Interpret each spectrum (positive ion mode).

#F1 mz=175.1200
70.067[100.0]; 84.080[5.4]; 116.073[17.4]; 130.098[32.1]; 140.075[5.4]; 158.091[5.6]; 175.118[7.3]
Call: Composition C6H15N4O2+; not identified further. A better scan would help confirm this. Much of the strong signal is not assigned to this ion. RT = 14 s

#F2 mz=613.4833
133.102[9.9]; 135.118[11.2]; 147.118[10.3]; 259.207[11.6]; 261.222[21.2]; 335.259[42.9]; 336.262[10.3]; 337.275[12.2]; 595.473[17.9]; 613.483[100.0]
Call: Losses from the precursor: H2O to 595.473. Formula candidates: C39H65O5+, score 0.69; C34H65N2O7+, score 0.23. The first would be C39H64O5 as [M+H]+. Under C39H65O5+: fragment formulas: 595.473 C39H63O4+, 337.275 C21H37O3+, 335.259 C21H35O3+, 261.222 C18H29O+, 259.207 C18H27O+, 147.118 C11H15+, 135.118 C10H15+, 133.102 C10H13+. RT = 575 s

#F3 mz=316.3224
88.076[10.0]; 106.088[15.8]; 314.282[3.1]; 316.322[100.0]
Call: Composition C19H42NO2+; not identified further. (p = 0.92). RT = 400 s.
Ranked candidates for C19H38O2 [M+NH4]+: FA 19:0, CCCCCCCCCCCCCCCCCCC(=O)O 30% | Methyl stearate, CCCCCCCCCCCCCCCCCC(=O)OC 14% | not listed 56%
Peaks: 88.076: C4H10NO+ | 106.088: C4H12NO2+ | 316.322: C19H42NO2+ (precursor)

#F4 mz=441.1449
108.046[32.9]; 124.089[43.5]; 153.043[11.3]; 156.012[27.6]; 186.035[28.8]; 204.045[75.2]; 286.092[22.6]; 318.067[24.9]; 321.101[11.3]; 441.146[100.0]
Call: Likely Cc1cc(C)nc(NS(=O)(=O)c2ccc(NC3OC(CO)C(O)C(O)C3O)cc2)n1 (C18H24N4O7S, [M+H]+). Class: Benzene and substituted derivatives. (p = 0.75). RT = 66 s.
Ranked candidates for C18H24N4O7S [M+H]+: Cc1cc(C)nc(NS(=O)(=O)c2ccc(NC3OC(CO)C(O)C(O)C3O)cc2)n1 75% | not listed 25%
Peaks: 108.046: C6H6NO+ | 124.089: C6H10N3+ (piece *Nc1nc(C)cc(C)n1) | 156.012: C6H6NO2S+ | 286.092: C16H16NO2S+ | 318.067: C12H16NO7S+ (piece *S(=O)(=O)c1ccc(NC2OC(CO)C(O)C(O)C2O)cc1) | 441.146: C18H25N4O7S+ (precursor)

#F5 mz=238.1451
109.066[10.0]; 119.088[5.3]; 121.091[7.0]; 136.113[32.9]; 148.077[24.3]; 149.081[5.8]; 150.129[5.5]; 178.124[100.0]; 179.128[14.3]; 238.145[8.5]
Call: C13H20NO3+; most likely C13H19NO3 as [M+H]+. No structure assigned. (p = 0.85). RT = 329 s.
Peaks: 109.066: C7H9O+ | 136.113: C9H14N+ | 148.077: C9H10NO+ loss of C4H10O2 | 150.129: C10H16N+ loss of C3H4O3 | 178.124: C11H16NO+ loss of C2H4O2 | 238.145: C13H20NO3+ (precursor)

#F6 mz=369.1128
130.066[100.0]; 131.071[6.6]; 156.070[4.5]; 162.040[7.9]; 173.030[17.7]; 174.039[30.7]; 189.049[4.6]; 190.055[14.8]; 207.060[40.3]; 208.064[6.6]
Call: Likely 3-Indolylmethyldesulfoglucosinolate, OCC1OC(SC(Cc2c[nH]c3ccccc23)=NO)C(O)C(O)C1O (C16H20N2O6S, [M+H]+). (p = 0.77). RT = 65 s.
Ranked candidates for C16H20N2O6S [M+H]+: 3-Indolylmethyldesulfoglucosinolate, OCC1OC(SC(Cc2c[nH]c3ccccc23)=NO)C(O)C(O)C1O 77% | not listed 23%
Peaks: 130.066: C9H8N+ indolylmethyl (quinolinium) | 162.040: C5H8NO5+ | 173.030: C10H7NS+• | 174.039: C10H8NS+ | 189.049: C10H9N2S+ | 190.055: C7H12NO3S+ | 207.060: C10H11N2OS+ (piece *SC(Cc1c[nH]c2ccccc12)=NO)

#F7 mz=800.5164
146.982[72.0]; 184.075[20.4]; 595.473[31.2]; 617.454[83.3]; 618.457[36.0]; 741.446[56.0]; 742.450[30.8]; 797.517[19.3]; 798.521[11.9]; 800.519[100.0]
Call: Losses from the precursor: C3H9N to 741.446. RT = 618 s

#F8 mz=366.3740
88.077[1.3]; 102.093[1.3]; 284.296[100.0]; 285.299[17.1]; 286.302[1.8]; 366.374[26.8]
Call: [M+H]+ of C24H47NO; probably N-cyclohexyloctadecanamide, CCCCCCCCCCCCCCCCCC(=O)NC1CCCCC1 or a near isomer. Class: Fatty Acyls. (p = 0.78). RT = 608 s.
Ranked candidates for C24H47NO [M+H]+: N-cyclohexyloctadecanamide, CCCCCCCCCCCCCCCCCC(=O)NC1CCCCC1 78% | not listed 22%
Peaks: 284.296: C18H38NO+ loss of C6H10 | 366.374: C24H48NO+ (precursor)

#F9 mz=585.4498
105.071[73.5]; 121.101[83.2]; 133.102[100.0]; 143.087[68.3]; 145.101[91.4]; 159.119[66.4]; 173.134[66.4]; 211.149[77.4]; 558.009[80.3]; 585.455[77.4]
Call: Composition C37H61O5+; not identified further. A better scan would help confirm this. RT = 552 s

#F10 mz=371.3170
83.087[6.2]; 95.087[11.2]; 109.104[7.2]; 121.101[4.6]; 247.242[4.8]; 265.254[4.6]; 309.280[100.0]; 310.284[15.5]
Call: [M+H]+ of C22H42O4; a weak lead is 2-(2-hydroxyethoxy)ethyl (Z)-octadec-9-enoate, CCCCCCCCC=CCCCCCCCC(=O)OCCOCCO or something close to it. Class: Fatty Acyls. (p = 0.57). RT = 545 s.
Ranked candidates for C22H42O4 [M+H]+: 2-(2-hydroxyethoxy)ethyl (Z)-octadec-9-enoate, CCCCCCCCC=CCCCCCCCC(=O)OCCOCCO 57% | not listed 43%
Peaks: 95.087: C7H11+ | 265.254: C18H33O+ | 309.280: C20H37O2+ loss of C2H6O2

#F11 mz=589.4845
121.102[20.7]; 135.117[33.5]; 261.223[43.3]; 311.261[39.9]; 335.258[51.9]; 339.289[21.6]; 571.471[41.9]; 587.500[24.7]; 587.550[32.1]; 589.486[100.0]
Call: Composition C37H65O5+; not identified further. RT = 624 s

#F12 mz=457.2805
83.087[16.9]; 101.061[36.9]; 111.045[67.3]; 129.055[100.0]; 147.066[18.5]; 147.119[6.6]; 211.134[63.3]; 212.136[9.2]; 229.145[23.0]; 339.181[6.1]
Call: Tentative composition C24H41O8+. (p = 0.82). RT = 436 s.
Peaks: 101.061: C5H9O2+ | 111.045: C6H7O2+ | 129.055: C6H9O3+ | 147.066: C6H11O4+ | 147.119: C11H15+ | 211.134: C12H19O3+ | 229.145: C12H21O4+ | 339.181: C18H27O6+

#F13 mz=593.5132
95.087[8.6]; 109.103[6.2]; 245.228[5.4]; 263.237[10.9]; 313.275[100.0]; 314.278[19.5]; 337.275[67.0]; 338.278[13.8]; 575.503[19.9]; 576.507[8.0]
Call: Tentative composition C37H69O5+. RT = 635 s.
Peaks: 95.087: C7H11+ | 109.103: C8H13+ | 245.228: C18H29+ | 263.237: C18H31O+ | 313.275: C19H37O3+ | 337.275: C21H37O3+

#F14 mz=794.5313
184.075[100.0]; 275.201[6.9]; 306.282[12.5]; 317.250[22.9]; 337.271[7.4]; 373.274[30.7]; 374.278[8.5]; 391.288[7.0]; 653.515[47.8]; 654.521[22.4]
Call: Tentative composition C44H77NO9P+. (p = 0.58). RT = 570 s.
Peaks: 184.075: C5H15NO4P+ | 275.201: C18H27O2+ | 306.282: C20H36NO+ | 317.250: C21H33O2+ | 373.274: C24H37O3+ | 391.288: C24H39O4+

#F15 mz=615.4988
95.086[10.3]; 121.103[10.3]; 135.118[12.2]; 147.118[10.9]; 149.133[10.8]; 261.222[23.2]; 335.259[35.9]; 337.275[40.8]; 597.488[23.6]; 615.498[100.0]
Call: Formula candidates: C34H67N2O7+, score 0.60. The first would be C34H66N2O7 as [M+H]+. Under C34H67N2O7+: peaks explained: 597.488 C34H65N2O6+, 337.275 C21H37O3+, 335.259 C21H35O3+, 261.222 C18H29O+, 149.133 C11H17+, 147.118 C11H15+, 135.118 C10H15+, 121.103 C9H13+, 95.086 C7H11+. RT = 594 s

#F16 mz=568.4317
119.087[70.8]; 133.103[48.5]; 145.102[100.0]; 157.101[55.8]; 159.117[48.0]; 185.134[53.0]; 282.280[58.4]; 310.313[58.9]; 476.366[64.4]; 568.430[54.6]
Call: Low-mass fragments fit 157.101 C12H13+, 145.102 C11H13+, 133.103 C10H13+, 119.087 C9H11+. RT = 587 s

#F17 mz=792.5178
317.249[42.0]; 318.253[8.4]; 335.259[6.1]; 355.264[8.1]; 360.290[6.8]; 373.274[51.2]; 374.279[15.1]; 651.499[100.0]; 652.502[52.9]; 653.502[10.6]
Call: Tentative composition C42H76NNaO9P+. Another ion of the same compound would help confirm this. (p = 0.52). RT = 599 s.
Peaks: 373.274: C22H38NaO3+ | 651.499: C40H68NaO5+ | 652.502: C41H66NO5+

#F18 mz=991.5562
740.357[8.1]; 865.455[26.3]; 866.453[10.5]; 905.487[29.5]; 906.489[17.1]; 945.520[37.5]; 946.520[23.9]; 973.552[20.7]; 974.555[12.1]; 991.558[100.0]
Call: Losses from the precursor: H2O to 973.552, C2H6O to 945.520. RT = 511 s

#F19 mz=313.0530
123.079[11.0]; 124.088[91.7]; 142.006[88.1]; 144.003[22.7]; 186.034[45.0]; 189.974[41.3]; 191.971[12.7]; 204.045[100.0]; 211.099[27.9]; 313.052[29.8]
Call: Composition C12H14ClN4O2S+; not identified further. Class: Benzene and substituted derivatives. (p = 0.99). RT = 251 s.
Peaks: 123.079: C6H9N3+• | 124.088: C6H10N3+ | 142.006: C6H5ClNO+ | 189.974: C6H5ClNO2S+ | 211.099: C12H11N4+ | 313.052: C12H14ClN4O2S+ (precursor)

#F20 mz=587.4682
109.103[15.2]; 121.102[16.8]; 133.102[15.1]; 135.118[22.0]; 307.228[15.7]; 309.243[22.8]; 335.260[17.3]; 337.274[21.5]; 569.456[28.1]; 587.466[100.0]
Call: Low-mass fragments fit 135.118 C10H15+, 133.102 C10H13+, 121.102 C9H13+, 109.103 C8H13+. Formula candidates: C32H63N2O7+, score 0.39; C35H64NaO5+, score 0.20. RT = 604 s

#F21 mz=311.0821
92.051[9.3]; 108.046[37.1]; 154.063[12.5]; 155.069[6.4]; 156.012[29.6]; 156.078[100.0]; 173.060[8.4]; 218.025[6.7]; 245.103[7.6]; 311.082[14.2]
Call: Likely Sulfadimethoxine, COc1cc(NS(=O)(=O)c2ccc(N)cc2)nc(OC)n1 (C12H14N4O4S, [M+H]+). Class: Benzene and substituted derivatives. (p = 0.78). RT = 262 s.
Ranked candidates for C12H14N4O4S [M+H]+: Sulfadimethoxine, COc1cc(NS(=O)(=O)c2ccc(N)cc2)nc(OC)n1 78% | sulphamoprine, COc1cc(OC)nc(NS(=O)(=O)c2ccc(N)cc2)n1 9% | Sulfadoxine, COc1ncnc(NS(=O)(=O)c2ccc(N)cc2)c1OC 5% | not listed 8%
Peaks: 92.051: C6H6N+ (piece *c1ccc(N)cc1) | 108.046: C6H6NO+ | 154.063: C6H8N3O2+ (piece *Nc1cc(OC)nc(OC)n1) | 156.012: C6H6NO2S+ (piece *S(=O)(=O)c1ccc(N)cc1) | 156.078: C6H10N3O2+ (piece *Nc1cc(OC)nc(OC)n1) | 218.025: C6H8N3O4S+ (piece *S(=O)(=O)Nc1cc(OC)nc(OC)n1) | 311.082: C12H15N4O4S+ (precursor)

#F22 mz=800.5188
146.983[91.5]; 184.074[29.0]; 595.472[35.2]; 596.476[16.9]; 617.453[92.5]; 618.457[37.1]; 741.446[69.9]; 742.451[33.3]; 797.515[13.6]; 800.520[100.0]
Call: Losses from the precursor: C3H9N to 741.446. RT = 616 s

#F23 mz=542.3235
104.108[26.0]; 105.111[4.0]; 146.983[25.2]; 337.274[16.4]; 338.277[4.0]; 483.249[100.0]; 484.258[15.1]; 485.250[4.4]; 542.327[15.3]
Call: Composition C26H50NNaO7P+; not identified further. RT = 409 s

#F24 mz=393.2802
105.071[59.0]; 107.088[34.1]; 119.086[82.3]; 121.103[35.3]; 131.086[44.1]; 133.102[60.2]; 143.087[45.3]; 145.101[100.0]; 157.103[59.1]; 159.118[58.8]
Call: C27H37O2+; most likely C27H36O2 as [M+H]+. No structure assigned. Class: Prenol lipids. (p = 0.74). RT = 486 s.
Ranked candidates for C27H36O2 [M+H]+: 3-hydroxy-10'-apo-alpha-carotenal, CC(C=CC=O)=CC=CC=C(C)C=CC=C(C)C=CC1C(C)=CC(O)CC1(C)C 37% | not listed 63%
Peaks: 105.071: C8H9+ | 119.086: C9H11+ | 121.103: C9H13+ | 131.086: C10H11+ | 133.102: C10H13+ | 143.087: C11H11+ | 157.103: C12H13+ | 159.118: C12H15+

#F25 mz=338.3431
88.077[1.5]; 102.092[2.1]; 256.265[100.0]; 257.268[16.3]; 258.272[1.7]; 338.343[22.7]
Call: [M+H]+ of C22H43NO; probably N-cyclohexylhexadecanamide, CCCCCCCCCCCCCCCC(=O)NC1CCCCC1 or a near isomer. Class: Fatty Acyls. (p = 0.75). RT = 573 s.
Ranked candidates for C22H43NO [M+H]+: N-cyclohexylhexadecanamide, CCCCCCCCCCCCCCCC(=O)NC1CCCCC1 75% | not listed 25%
Peaks: 256.265: C16H34NO+ loss of C6H10 | 338.343: C22H44NO+ (precursor)

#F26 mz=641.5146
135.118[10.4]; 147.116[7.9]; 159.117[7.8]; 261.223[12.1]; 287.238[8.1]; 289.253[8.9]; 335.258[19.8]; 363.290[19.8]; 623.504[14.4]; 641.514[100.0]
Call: Low-mass fragments fit 135.118 C10H15+. Formula candidates: C39H70NaO5+, score 0.39. RT = 599 s

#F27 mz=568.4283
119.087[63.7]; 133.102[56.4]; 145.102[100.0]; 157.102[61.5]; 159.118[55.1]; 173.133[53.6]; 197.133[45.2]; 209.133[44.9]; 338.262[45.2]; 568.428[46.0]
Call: Low-mass fragments fit 173.133 C13H17+, 159.118 C12H15+, 157.102 C12H13+, 145.102 C11H13+, 133.102 C10H13+, 119.087 C9H11+. Formula candidates: C38H54N3O+, score 0.09. RT = 579 s

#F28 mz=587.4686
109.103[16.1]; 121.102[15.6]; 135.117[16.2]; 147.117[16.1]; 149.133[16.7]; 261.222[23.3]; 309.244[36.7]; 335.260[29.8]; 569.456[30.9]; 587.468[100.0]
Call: Tentative composition C37H63O5+. RT = 568 s.
Peaks: 109.103: C8H13+ | 121.102: C9H13+ | 135.117: C10H15+ | 147.117: C11H15+ | 149.133: C11H17+ | 261.222: C18H29O+ | 309.244: C19H33O3+ | 335.260: C21H35O3+ | 587.468: C37H63O5+ (precursor)

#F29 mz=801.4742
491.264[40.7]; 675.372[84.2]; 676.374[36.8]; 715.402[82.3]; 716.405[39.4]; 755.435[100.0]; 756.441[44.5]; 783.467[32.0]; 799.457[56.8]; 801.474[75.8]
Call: Losses from the precursor: H2O to 783.467, C2H6O to 755.435. RT = 520 s

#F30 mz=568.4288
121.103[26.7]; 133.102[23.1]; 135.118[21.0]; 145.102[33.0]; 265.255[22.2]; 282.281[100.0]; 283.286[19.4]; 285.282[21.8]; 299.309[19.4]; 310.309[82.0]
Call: Low-mass fragments fit 145.102 C11H13+, 135.118 C10H15+, 133.102 C10H13+, 121.103 C9H13+. RT = 583 s

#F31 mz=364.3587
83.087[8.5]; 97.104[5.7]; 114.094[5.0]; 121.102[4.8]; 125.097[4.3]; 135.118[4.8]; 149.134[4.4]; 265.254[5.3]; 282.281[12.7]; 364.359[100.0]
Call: Tentatively the lipid FA 18:1 amide of cyclohexylamine (C24H45NO, [M+H]+). (p = 0.55). RT = 580 s.
Peaks: 83.087: C6H11+ | 121.102: C9H13+ | 125.097: C8H13O+ | 135.118: C10H15+ | 149.134: C11H17+ | 265.254: C18H33O+ loss of C6H13N | 282.281: C18H36NO+ loss of C6H10 | 364.359: C24H46NO+ (precursor)

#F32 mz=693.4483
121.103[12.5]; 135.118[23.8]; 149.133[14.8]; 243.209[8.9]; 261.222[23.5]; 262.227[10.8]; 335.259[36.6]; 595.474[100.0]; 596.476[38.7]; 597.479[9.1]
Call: Probably PA 36:6, C39H65O8P, as [M+H]+. (p = 0.73). RT = 637 s.
Peaks: 121.103: C9H13+ | 135.118: C10H15+ | 149.133: C11H17+ | 261.222: C18H29O+ | 335.259: C21H35O3+ | 595.474: C39H63O4+ loss of H3PO4

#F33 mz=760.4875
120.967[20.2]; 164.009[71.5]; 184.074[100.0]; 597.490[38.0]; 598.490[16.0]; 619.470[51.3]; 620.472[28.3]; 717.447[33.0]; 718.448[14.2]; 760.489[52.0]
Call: Losses from the precursor: C2H8NO4P to 619.470. RT = 616 s

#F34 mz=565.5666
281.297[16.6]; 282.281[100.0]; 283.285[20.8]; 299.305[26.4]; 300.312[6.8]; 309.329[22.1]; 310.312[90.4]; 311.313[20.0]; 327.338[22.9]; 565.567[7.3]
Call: [M+H]+ of C36H72N2O2; a weak lead is N-[2-(hexadecanoylamino)ethyl]octadecanamide, CCCCCCCCCCCCCCCCCC(=O)NCCNC(=O)CCCCCCCCCCCCCCC or something close to it. Class: Fatty Acyls. (p = 0.52). RT = 532 s.
Ranked candidates for C36H72N2O2 [M+H]+: N-[2-(hexadecanoylamino)ethyl]octadecanamide, CCCCCCCCCCCCCCCCCC(=O)NCCNC(=O)CCCCCCCCCCCCCCC 43% | not listed 57%
Peaks: 281.297: C18H37N2+ | 282.281: C18H36NO+ | 309.329: C20H41N2+ | 310.312: C20H40NO+ | 327.338: C20H43N2O+ | 565.567: C36H73N2O2+ (precursor)

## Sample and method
Source given for the study: food metagenome
Acquired on: maXis
Study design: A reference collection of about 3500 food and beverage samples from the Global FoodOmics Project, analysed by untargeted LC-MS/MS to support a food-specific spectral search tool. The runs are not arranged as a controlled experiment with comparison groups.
Extract: ethanol
Method: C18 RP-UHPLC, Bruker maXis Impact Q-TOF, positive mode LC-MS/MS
Material: food and beverage
Project: Global Foodomics dataset 3500
Tags: food
